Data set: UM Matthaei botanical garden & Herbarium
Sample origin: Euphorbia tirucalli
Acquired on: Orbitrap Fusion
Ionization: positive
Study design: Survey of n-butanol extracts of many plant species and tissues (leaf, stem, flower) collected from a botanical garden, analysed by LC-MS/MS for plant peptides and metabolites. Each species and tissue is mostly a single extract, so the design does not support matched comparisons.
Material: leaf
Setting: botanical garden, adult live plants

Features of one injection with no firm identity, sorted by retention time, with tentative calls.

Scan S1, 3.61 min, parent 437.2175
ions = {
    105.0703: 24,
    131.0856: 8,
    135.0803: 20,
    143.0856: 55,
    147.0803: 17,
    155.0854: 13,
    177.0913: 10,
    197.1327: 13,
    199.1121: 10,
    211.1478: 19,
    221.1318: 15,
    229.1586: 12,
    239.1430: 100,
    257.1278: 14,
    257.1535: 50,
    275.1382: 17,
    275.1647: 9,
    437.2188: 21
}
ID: Tentative composition C23H33O8+.
Assigned peaks: 105.0703 C8H9+; 131.0856 C10H11+; 135.0803 C9H11O+; 143.0856 C11H11+; 147.0803 C10H11O+; 155.0854 C12H11+; 177.0913 C11H13O2+; 197.1327 C15H17+; 199.1121 C14H15O+; 211.1478 C16H19+; 229.1586 C16H21O+; 239.1430 C17H19O+; 257.1535 C17H21O2+; 275.1647 C17H23O3+; 437.2188 C23H33O8+ (precursor)

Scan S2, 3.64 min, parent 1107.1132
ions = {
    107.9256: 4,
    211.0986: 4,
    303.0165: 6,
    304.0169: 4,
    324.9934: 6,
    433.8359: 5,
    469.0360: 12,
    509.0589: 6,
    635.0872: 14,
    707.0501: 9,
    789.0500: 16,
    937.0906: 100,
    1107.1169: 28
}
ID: Tentative composition C46H36NaO31+.
Assigned peaks: 303.0165 C5H12NaO13+; 937.0906 C39H30NaO26+; 1107.1169 C46H36NaO31+ (precursor)
Chance of each structure for C46H36O31 [M+Na]+: O=C(OC1OC2COC(=O)c3cc(O)c(O)c(O)c3-c3c(cc(O)c(O)c3O)C(=O)OC3C2OC(=O)C24CC5(O)OC6(OCC(O)C6O)C2OC2(O)C4c4c(cc(O)c(O)c4OC52O)C(=O)OC13)c1cc(O)c(O)c(O)c1 0.16; excoecariphenol D, O=C(OC1OC2COC(=O)c3cc(O)c(O)c4oc5c(O)c(O)cc(c5c34)C(=O)OC3C2OC(=O)C24CC5(O)OCC(O)C5OC2C(O)(O)C(O)(O)C2(O)Oc5c(O)c(O)cc(c5C42)C(=O)OC13)c1cc(O)c(O)c(O)c1 0.03; other 0.81

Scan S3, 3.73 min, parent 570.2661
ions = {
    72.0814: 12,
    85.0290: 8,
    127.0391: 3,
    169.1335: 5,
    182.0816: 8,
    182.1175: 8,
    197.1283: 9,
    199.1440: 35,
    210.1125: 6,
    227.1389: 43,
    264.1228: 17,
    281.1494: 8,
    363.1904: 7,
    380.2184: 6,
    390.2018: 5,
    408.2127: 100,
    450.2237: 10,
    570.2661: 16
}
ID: Neutral losses: C6H10O5 to 408.2127. By mass alone: 85.0290 C4H5O2+, 72.0814 C4H10N+. Tentative formulas, best first: C26H40N3O11+, score 0.10. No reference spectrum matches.

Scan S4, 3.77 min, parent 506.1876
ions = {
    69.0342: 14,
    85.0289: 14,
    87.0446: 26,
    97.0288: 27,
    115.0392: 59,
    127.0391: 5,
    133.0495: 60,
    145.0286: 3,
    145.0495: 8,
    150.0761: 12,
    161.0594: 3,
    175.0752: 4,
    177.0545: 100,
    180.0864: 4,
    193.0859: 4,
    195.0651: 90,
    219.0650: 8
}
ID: Likely COc1cc(C=CC(=O)O)ccc1OC1OC(CO)C(O)C(O)C1OC1OCC(O)(CO)C1O or a close isomer (C21H28O13, [M+NH4]+).
Assigned peaks: 69.0342 C4H5O+; 85.0289 C4H5O2+; 87.0446 C4H7O2+; 97.0288 C5H5O2+; 115.0392 C5H7O3+; 133.0495 C5H9O4+; 145.0495 C6H9O4+; 150.0761 C5H12NO4+; 175.0752 C11H11O2+; 177.0545 C10H9O3+; 180.0864 C6H14NO5+; 195.0651 C10H11O4+; 219.0650 C12H11O4+
Chance of each structure for C21H28O13 [M+NH4]+: COc1cc(C=CC(=O)O)ccc1OC1OC(CO)C(O)C(O)C1OC1OCC(O)(CO)C1O 0.20; other 0.80

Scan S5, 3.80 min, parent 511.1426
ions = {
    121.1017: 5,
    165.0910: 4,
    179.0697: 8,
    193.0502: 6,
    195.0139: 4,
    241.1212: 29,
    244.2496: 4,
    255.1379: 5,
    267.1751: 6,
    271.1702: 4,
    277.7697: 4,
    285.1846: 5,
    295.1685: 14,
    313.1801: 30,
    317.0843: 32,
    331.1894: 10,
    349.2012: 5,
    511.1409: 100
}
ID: Tentative composition C21H28NaO13+.
Assigned peaks: 121.1017 C9H13+; 165.0910 C10H13O2+; 193.0502 C10H9O4+; 195.0139 C5H7O8+; 241.1212 C14H18NaO2+; 255.1379 C17H19O2+; 271.1702 C18H23O2+; 317.0843 C11H18NaO9+; 511.1409 C21H28NaO13+ (precursor)

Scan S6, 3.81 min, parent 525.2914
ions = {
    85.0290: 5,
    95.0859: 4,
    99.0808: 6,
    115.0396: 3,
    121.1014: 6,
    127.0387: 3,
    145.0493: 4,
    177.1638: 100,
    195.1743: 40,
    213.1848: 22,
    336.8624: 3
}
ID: C24H45O12+; most likely C24H44O12 as [M+H]+. No structure assigned. Class: Prenol lipids.
Assigned peaks: 85.0290 C4H5O2+; 95.0859 C7H11+; 99.0808 C6H11O+; 121.1014 C9H13+; 145.0493 C6H9O4+; 177.1638 C13H21+; 195.1743 C13H23O+; 213.1848 C13H25O2+

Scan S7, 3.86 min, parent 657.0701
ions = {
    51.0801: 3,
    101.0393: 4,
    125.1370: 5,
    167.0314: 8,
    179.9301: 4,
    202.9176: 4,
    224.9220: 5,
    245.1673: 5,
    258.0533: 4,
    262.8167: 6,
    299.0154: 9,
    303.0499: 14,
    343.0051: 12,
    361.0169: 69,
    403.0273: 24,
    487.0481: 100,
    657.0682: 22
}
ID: Likely Corilagin, O=C(OC1OC2COC(=O)c3cc(O)c(O)c(O)c3-c3c(cc(O)c(O)c3O)C(=O)OC(C2O)C1O)c1cc(O)c(O)c(O)c1 or a close isomer (C27H22O18, [M+Na]+). Class: Tannins.
Assigned peaks: 101.0393 C8H5+; 167.0314 C6H8NaO4+; 361.0169 C14H10NaO10+; 403.0273 C16H12NaO11+; 487.0481 C20H16NaO13+; 657.0682 C27H22NaO18+ (precursor)
Chance of each structure for C27H22O18 [M+Na]+: Corilagin, O=C(OC1OC2COC(=O)c3cc(O)c(O)c(O)c3-c3c(cc(O)c(O)c3O)C(=O)OC(C2O)C1O)c1cc(O)c(O)c(O)c1 0.38; Strictinin, O=C(OC1OC2COC(=O)c3cc(O)c(O)c(O)c3-c3c(cc(O)c(O)c3O)C(=O)OC2C(O)C1O)c1cc(O)c(O)c(O)c1 0.10; O=C(OC(C(=O)CO)C1OC(=O)c2cc(O)c(O)c(O)c2-c2c(cc(O)c(O)c2O)C(=O)OCC1O)c1cc(O)c(O)c(O)c1 0.04; Hippomannin A, O=CC(OC(=O)c1cc(O)c(O)c(O)c1)C(O)C1OC(=O)c2cc(O)c(O)c(O)c2-c2c(cc(O)c(O)c2O)C(=O)OCC1O 0.03; other 0.45

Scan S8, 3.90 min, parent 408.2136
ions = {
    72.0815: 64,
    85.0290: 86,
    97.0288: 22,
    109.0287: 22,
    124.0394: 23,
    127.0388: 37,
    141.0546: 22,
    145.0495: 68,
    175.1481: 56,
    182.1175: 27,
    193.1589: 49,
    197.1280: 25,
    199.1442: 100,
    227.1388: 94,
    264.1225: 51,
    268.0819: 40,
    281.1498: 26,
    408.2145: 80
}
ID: C20H30N3O6+; most likely C20H29N3O6 as [M+H]+. No structure assigned.
Assigned peaks: 72.0815 C4H10N+; 85.0290 C4H5O2+; 97.0288 C5H5O2+; 109.0287 C6H5O2+; 124.0394 C6H6NO2+; 141.0546 C7H9O3+; 145.0495 C6H9O4+; 175.1481 C13H19+; 182.1175 C10H16NO2+; 193.1589 C13H21O+; 197.1280 C10H17N2O2+; 199.1442 C10H19N2O2+; 227.1388 C11H19N2O3+; 264.1225 C14H18NO4+; 268.0819 C12H14NO6+; 281.1498 C14H21N2O4+; 408.2145 C20H30N3O6+ (precursor)

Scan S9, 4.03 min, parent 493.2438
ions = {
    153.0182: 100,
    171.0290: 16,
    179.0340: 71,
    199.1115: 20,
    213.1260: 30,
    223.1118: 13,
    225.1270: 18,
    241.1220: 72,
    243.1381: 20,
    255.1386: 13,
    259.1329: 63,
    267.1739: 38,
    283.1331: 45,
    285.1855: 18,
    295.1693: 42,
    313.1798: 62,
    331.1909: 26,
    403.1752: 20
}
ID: Tentative composition C26H37O9+.
Assigned peaks: 153.0182 C7H5O4+; 171.0290 C7H7O5+; 179.0340 C9H7O4+; 199.1115 C14H15O+; 223.1118 C16H15O+; 225.1270 C16H17O+; 241.1220 C16H17O2+; 243.1381 C16H19O2+; 255.1386 C17H19O2+; 259.1329 C16H19O3+; 267.1739 C19H23O+; 283.1331 C18H19O3+; 285.1855 C19H25O2+; 295.1693 C20H23O2+; 313.1798 C20H25O3+; 331.1909 C20H27O4+; 403.1752 C22H27O7+ (C4H10O2 lost)

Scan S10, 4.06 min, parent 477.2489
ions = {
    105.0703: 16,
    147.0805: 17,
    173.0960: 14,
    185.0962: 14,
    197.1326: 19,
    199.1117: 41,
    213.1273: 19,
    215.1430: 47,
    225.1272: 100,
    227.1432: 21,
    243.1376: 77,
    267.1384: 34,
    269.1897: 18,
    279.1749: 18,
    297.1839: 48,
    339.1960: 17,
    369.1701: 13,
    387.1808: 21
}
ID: Tentative composition C26H37O8+.
Assigned peaks: 105.0703 C8H9+; 147.0805 C10H11O+; 173.0960 C12H13O+; 185.0962 C13H13O+; 197.1326 C15H17+; 199.1117 C14H15O+; 213.1273 C15H17O+; 215.1430 C15H19O+; 225.1272 C16H17O+; 227.1432 C16H19O+; 243.1376 C16H19O2+; 267.1384 C18H19O2+; 269.1897 C19H25O+; 279.1749 C20H23O+; 339.1960 C22H27O3+; 387.1808 C22H27O6+ (C4H10O2 lost)

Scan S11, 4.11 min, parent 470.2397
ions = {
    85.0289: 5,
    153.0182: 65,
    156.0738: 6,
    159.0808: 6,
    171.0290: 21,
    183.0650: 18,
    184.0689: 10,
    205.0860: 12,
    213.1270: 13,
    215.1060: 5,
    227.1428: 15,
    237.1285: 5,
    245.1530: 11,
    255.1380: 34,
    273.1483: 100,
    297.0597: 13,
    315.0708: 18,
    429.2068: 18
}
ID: Tentative composition C23H36NO9+.
Assigned peaks: 85.0289 C4H5O2+; 153.0182 C7H5O4+; 159.0808 C11H11O+; 171.0290 C7H7O5+; 183.0650 C9H11O4+; 205.0860 C12H13O3+; 213.1270 C15H17O+; 227.1428 C16H19O+; 237.1285 C17H17O+; 255.1380 C17H19O2+; 273.1483 C17H21O3+; 315.0708 C13H15O9+

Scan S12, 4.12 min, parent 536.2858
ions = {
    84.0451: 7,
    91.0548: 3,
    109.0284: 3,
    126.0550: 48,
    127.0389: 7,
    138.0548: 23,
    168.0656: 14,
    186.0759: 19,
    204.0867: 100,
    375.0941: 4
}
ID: C28H42NO9+; most likely C28H41NO9 as [M+H]+. No structure assigned.
Assigned peaks: 84.0451 C4H6NO+; 126.0550 C6H8NO2+; 138.0548 C7H8NO2+; 168.0656 C8H10NO3+; 186.0759 C8H12NO4+; 204.0867 C8H14NO5+

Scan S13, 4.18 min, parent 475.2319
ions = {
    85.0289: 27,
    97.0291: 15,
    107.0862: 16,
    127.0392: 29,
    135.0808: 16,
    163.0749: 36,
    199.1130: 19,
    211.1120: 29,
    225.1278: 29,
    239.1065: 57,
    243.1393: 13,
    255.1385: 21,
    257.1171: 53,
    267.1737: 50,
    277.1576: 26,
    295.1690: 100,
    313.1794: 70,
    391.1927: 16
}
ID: Tentative composition C26H35O8+.
Assigned peaks: 85.0289 C4H5O2+; 97.0291 C5H5O2+; 107.0862 C8H11+; 135.0808 C9H11O+; 163.0749 C10H11O2+; 199.1130 C14H15O+; 211.1120 C15H15O+; 225.1278 C16H17O+; 239.1065 C16H15O2+; 243.1393 C16H19O2+; 255.1385 C17H19O2+; 257.1171 C16H17O3+; 267.1737 C19H23O+; 295.1690 C20H23O2+; 313.1794 C20H25O3+; 391.1927 C25H27O4+ (CH8O4 lost)

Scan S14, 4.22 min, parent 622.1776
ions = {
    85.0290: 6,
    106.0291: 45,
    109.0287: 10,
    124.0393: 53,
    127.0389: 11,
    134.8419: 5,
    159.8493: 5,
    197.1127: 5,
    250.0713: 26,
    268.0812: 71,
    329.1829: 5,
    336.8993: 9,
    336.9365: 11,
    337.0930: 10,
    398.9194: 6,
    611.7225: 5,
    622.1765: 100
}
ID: The ion is C28H32NO15+. This scan alone may not settle the call.
Assigned peaks: 85.0290 C4H5O2+; 109.0287 C6H5O2+; 250.0713 C12H12NO5+; 268.0812 C12H14NO6+; 337.0930 C16H17O8+; 622.1765 C28H32NO15+ (precursor)

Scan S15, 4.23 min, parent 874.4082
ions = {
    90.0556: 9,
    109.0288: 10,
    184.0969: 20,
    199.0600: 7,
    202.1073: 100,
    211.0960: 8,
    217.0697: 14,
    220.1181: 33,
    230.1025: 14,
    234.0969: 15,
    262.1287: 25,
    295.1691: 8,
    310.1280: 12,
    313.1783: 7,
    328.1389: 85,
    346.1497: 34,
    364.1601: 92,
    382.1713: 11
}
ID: Tentative composition C41H64NO19+.
Assigned peaks: 109.0288 C6H5O2+; 184.0969 C9H14NO3+; 199.0600 C9H11O5+; 202.1073 C9H16NO4+; 220.1181 C9H18NO5+; 230.1025 C10H16NO5+; 234.0969 C9H16NO6+; 262.1287 C11H20NO6+; 295.1691 C20H23O2+; 310.1280 C15H20NO6+; 328.1389 C15H22NO7+; 346.1497 C15H24NO8+; 364.1601 C15H26NO9+; 382.1713 C15H28NO10+

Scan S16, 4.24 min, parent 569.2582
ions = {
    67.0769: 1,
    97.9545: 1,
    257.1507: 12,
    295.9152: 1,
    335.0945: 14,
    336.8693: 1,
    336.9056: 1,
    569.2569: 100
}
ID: Tentative composition C26H42NaO12+.
Assigned peaks: 257.1507 C15H22NaO2+; 335.0945 C11H20NaO10+; 569.2569 C26H42NaO12+ (precursor)

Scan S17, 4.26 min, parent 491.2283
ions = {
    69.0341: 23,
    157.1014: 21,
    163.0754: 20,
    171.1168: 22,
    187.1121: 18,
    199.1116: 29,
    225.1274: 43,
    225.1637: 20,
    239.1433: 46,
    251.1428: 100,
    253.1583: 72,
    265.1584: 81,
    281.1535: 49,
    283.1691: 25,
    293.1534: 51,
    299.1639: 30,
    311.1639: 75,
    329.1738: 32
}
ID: C26H35O9+; most likely C26H34O9 as [M+H]+. No structure assigned.
Assigned peaks: 69.0341 C4H5O+; 157.1014 C12H13+; 163.0754 C10H11O2+; 171.1168 C13H15+; 187.1121 C13H15O+; 199.1116 C14H15O+; 225.1274 C16H17O+; 225.1637 C17H21+; 239.1433 C17H19O+; 251.1428 C18H19O+; 253.1583 C18H21O+; 265.1584 C19H21O+; 281.1535 C19H21O2+; 283.1691 C19H23O2+; 293.1534 C20H21O2+; 299.1639 C19H23O3+; 311.1639 C20H23O3+
Chance of each structure for C26H34O9 [M+H]+: CC(=O)OCC1=CC2C3C(C)(C)C3(OC(C)=O)C(OC(C)=O)C(C)C2(O)C2C=C(C)C(=O)C2(O)C1 0.17; other 0.83

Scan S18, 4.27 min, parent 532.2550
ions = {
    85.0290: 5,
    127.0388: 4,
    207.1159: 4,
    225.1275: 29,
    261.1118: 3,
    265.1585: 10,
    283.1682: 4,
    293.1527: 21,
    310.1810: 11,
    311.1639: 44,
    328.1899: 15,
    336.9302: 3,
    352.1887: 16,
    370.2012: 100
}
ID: C28H38NO9+; most likely C28H37NO9 as [M+H]+. No structure assigned.
Assigned peaks: 85.0290 C4H5O2+; 225.1275 C16H17O+; 265.1585 C19H21O+; 310.1810 C20H24NO2+; 311.1639 C20H23O3+; 328.1899 C17H28O6+•; 352.1887 C19H28O6+•; 370.2012 C22H28NO4+

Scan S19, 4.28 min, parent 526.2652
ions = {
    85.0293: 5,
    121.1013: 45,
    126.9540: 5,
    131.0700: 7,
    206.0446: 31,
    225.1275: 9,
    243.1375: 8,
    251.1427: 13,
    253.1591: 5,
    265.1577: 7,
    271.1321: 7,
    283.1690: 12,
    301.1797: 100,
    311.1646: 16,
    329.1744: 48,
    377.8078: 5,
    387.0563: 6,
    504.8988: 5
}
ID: Tentative composition C26H40NO10+.
Assigned peaks: 85.0293 C4H5O2+; 121.1013 C9H13+; 131.0700 C6H11O3+; 206.0446 C10H8NO4+; 225.1275 C16H17O+; 243.1375 C16H19O2+; 251.1427 C18H19O+; 253.1591 C18H21O+; 283.1690 C19H23O2+; 301.1797 C19H25O3+; 329.1744 C20H25O4+

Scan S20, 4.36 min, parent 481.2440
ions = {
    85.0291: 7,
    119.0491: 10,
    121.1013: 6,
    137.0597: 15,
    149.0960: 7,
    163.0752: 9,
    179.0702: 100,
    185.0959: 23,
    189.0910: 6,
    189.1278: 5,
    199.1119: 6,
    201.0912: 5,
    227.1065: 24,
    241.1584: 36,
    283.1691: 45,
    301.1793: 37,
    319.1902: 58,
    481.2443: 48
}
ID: C25H37O9+; most likely C25H36O9 as [M+H]+. No structure assigned.
Assigned peaks: 85.0291 C4H5O2+; 119.0491 C8H7O+; 121.1013 C9H13+; 137.0597 C8H9O2+; 149.0960 C10H13O+; 163.0752 C10H11O2+; 179.0702 C10H11O3+; 185.0959 C13H13O+; 189.0910 C12H13O2+; 189.1278 C13H17O+; 199.1119 C14H15O+; 201.0912 C13H13O2+; 227.1065 C15H15O2+; 241.1584 C17H21O+; 283.1691 C19H23O2+; 301.1793 C19H25O3+; 319.1902 C19H27O4+; 481.2443 C25H37O9+ (precursor)

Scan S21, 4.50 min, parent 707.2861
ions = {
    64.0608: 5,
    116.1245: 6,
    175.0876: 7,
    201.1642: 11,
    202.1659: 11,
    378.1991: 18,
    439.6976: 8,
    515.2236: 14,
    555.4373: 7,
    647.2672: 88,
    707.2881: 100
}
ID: Neutral losses: C2H4O2 to 647.2672. No formula scored well. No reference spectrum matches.

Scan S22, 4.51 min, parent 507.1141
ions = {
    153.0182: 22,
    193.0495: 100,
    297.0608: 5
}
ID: [M+H]+ of C23H22O13; a weak lead is Cc1cc(=O)c2c(O)cc(OC3OC(COC(=O)c4cc(O)c(O)c(O)c4)C(O)C(O)C3O)cc2o1 or something close to it. Class: Organooxygen compounds.
Assigned peaks: 153.0182 C7H5O4+; 193.0495 C10H9O4+; 297.0608 C13H13O8+
Chance of each structure for C23H22O13 [M+H]+: Cc1cc(=O)c2c(O)cc(OC3OC(COC(=O)c4cc(O)c(O)c(O)c4)C(O)C(O)C3O)cc2o1 0.34; COc1cc2ccc(=O)oc2cc1OC1OC(COC(=O)c2cc(O)c(O)c(O)c2)C(O)C(O)C1O 0.05; other 0.61

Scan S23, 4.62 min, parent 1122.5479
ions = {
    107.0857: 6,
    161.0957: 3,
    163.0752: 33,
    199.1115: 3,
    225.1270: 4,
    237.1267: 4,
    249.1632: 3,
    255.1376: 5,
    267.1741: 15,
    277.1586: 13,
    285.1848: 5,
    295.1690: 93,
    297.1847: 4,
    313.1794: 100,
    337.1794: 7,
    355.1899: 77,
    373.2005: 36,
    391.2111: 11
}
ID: C56H84NO22+; most likely C28H40O11 as [2M+NH4]+. No structure assigned. Class: Prenol lipids. This ion alone may not settle the call.
Assigned peaks: 107.0857 C8H11+; 163.0752 C10H11O2+; 225.1270 C16H17O+; 255.1376 C17H19O2+; 267.1741 C19H23O+; 277.1586 C20H21O+; 285.1848 C19H25O2+; 295.1690 C20H23O2+; 313.1794 C20H25O3+; 337.1794 C22H25O3+; 355.1899 C22H27O4+; 373.2005 C22H29O5+; 391.2111 C22H31O6+

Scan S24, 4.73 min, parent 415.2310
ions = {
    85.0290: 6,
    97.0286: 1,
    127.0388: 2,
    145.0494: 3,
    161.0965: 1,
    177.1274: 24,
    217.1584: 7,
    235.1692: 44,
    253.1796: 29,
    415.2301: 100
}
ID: Neutral losses: C6H10O5 to 253.1796, C6H12O6 to 235.1692. By mass alone: 85.0290 C4H5O2+. Tentative formulas, best first: C21H35O8+, score 0.18. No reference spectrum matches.

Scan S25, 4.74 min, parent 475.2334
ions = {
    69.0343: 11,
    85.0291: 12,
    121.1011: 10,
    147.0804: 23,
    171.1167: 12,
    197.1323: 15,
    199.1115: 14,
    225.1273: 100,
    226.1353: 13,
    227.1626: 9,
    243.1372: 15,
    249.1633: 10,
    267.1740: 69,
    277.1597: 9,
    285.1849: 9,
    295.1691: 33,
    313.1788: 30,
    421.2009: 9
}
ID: Tentative composition C26H35O8+.
Assigned peaks: 69.0343 C4H5O+; 85.0291 C4H5O2+; 121.1011 C9H13+; 147.0804 C10H11O+; 171.1167 C13H15+; 197.1323 C15H17+; 199.1115 C14H15O+; 225.1273 C16H17O+; 226.1353 C16H18O+•; 249.1633 C19H21+; 267.1740 C19H23O+; 277.1597 C20H21O+; 285.1849 C19H25O2+; 295.1691 C20H23O2+; 421.2009 C26H29O5+ (3 H2O lost)
